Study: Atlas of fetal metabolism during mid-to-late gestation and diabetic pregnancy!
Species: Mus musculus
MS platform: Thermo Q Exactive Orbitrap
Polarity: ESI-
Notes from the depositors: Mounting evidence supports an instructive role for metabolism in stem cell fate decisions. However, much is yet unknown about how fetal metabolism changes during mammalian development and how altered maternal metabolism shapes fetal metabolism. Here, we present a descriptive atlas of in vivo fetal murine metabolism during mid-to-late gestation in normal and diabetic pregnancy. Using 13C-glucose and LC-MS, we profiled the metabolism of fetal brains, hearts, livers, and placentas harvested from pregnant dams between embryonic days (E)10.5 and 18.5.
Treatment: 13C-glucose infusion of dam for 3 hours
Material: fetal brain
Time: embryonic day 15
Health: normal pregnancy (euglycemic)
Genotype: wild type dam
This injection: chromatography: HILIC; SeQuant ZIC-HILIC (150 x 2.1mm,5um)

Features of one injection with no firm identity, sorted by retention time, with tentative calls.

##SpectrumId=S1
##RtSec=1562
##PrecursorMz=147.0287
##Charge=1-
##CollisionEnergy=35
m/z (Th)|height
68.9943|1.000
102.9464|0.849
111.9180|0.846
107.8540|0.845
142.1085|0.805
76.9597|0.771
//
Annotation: Likely inorganic or metal-containing ion.

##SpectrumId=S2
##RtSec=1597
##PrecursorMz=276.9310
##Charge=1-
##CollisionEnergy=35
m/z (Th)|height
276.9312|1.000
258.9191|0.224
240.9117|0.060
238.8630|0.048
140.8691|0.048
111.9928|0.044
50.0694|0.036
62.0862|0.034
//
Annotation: Likely inorganic or metal-containing ion.

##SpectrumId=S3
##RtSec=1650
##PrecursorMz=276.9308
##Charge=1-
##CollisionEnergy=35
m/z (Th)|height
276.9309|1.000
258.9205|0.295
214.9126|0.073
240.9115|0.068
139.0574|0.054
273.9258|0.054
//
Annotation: Likely inorganic or metal-containing ion.

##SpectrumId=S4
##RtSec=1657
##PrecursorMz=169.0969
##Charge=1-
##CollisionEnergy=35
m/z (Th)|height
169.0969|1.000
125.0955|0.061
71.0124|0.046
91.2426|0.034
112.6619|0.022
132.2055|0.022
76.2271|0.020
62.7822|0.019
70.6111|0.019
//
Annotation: Ion formula C8H13N2O2-; adduct and structure open. This scan alone may not settle the call.

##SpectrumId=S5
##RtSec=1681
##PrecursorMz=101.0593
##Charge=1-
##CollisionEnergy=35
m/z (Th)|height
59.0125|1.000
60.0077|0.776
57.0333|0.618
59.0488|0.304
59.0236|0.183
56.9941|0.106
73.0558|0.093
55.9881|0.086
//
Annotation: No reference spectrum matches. No formula scored well. Mass differences fit C2H2O to 59.0488, C3H6 to 59.0125. The spectrum may be mixed.
